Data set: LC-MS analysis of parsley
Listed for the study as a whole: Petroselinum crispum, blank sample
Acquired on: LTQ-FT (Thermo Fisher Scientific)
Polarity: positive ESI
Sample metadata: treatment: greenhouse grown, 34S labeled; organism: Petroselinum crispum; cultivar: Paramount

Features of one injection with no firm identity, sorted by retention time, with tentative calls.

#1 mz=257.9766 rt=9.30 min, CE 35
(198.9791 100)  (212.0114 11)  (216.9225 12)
Reads as inorganic or metal-containing ion. (p = 0.65)

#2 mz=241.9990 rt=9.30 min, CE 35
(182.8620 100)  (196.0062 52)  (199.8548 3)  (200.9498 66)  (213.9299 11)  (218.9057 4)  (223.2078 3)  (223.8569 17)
Reads as inorganic or metal-containing ion. (p = 0.65)

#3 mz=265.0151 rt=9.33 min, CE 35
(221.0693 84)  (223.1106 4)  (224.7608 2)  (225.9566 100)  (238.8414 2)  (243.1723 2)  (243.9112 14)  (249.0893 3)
Reads as inorganic or metal-containing ion. This scan alone may not settle the call. (p = 0.78)

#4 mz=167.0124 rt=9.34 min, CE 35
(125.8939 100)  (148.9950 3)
Reads as inorganic or metal-containing ion. (p = 0.65)

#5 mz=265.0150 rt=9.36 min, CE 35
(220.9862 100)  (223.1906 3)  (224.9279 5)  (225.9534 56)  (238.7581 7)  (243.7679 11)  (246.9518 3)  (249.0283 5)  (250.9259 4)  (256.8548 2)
Reads as inorganic or metal-containing ion. (p = 0.65)

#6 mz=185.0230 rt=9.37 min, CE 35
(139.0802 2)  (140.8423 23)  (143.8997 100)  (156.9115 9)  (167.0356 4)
Reads as inorganic or metal-containing ion. (p = 0.65)

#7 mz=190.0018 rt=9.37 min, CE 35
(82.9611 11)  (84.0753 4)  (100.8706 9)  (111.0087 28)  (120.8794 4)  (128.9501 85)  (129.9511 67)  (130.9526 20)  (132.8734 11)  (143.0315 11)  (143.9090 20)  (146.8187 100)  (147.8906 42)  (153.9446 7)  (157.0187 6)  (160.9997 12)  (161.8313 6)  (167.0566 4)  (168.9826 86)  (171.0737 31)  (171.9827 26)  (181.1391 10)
Reads as inorganic or metal-containing ion. (p = 0.65)

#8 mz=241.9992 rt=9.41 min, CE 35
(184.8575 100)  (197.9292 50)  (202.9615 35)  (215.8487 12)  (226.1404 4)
Reads as inorganic or metal-containing ion. (p = 0.65)

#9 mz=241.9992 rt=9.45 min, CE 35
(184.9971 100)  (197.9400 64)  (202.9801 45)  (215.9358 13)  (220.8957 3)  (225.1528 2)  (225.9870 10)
Reads as inorganic or metal-containing ion. (p = 0.65)

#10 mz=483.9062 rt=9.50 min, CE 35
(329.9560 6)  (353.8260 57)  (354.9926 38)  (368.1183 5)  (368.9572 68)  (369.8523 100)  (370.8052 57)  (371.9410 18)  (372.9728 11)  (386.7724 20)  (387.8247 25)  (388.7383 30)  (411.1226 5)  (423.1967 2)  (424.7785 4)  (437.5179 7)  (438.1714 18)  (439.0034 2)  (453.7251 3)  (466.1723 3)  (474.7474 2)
Reads as inorganic or metal-containing ion. (p = 0.65)

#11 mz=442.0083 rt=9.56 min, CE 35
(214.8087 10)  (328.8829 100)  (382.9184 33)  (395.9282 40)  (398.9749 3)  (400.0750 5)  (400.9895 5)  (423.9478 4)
Reads as inorganic or metal-containing ion. (p = 0.65)

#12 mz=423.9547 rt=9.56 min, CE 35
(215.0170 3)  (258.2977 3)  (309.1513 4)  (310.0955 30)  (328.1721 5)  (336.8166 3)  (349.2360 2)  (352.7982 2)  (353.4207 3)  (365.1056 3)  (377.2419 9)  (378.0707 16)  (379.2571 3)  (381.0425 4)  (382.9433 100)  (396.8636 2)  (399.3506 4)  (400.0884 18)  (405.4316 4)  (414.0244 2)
Reads as inorganic or metal-containing ion. This scan alone may not settle the call. (p = 0.78)

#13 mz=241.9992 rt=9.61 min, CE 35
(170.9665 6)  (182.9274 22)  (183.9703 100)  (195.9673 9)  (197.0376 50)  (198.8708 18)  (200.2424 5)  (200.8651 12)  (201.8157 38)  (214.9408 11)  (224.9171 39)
Reads as inorganic or metal-containing ion. (p = 0.65)

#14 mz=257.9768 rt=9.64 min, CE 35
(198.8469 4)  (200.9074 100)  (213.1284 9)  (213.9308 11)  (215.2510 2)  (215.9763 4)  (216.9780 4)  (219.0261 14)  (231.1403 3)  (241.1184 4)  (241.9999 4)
Reads as inorganic or metal-containing ion. This scan alone may not settle the call. (p = 0.78)

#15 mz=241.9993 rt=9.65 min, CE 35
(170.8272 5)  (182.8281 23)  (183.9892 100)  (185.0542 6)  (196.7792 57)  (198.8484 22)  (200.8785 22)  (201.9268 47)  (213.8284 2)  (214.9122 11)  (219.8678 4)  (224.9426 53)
Reads as inorganic or metal-containing ion. (p = 0.65)

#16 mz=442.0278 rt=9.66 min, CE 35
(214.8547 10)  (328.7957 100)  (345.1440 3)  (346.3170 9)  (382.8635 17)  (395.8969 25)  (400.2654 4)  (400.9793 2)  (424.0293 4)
Reads as inorganic or metal-containing ion. (p = 0.65) The spectrum may be mixed.

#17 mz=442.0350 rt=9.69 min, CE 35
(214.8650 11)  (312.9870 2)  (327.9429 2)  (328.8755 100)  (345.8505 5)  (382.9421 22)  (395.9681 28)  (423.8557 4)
Reads as inorganic or metal-containing ion. (p = 0.65) The spectrum may be mixed.

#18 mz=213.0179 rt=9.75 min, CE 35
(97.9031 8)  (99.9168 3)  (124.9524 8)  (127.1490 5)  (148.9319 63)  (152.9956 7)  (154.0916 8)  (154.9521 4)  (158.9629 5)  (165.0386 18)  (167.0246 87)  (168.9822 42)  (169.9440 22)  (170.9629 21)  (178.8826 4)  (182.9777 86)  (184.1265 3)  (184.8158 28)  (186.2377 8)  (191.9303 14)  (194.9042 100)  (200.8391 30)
Reads as inorganic or metal-containing ion. (p = 0.65)

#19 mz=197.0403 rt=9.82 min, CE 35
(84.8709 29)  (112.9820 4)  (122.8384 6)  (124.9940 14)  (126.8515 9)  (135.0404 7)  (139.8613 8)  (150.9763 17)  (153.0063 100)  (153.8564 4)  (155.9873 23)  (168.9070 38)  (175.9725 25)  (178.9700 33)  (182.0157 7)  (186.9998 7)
Reads as inorganic or metal-containing ion. (p = 0.65)

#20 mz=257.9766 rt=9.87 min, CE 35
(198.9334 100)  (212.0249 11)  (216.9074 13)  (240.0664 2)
Reads as inorganic or metal-containing ion. (p = 0.65)

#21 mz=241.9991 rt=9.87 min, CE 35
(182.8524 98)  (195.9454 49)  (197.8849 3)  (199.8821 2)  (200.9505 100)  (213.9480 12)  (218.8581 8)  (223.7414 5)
Reads as inorganic or metal-containing ion. (p = 0.65)

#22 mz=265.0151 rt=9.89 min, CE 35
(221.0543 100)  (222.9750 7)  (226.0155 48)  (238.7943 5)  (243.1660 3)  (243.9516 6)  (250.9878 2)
Reads as inorganic or metal-containing ion. This scan alone may not settle the call. (p = 0.78)
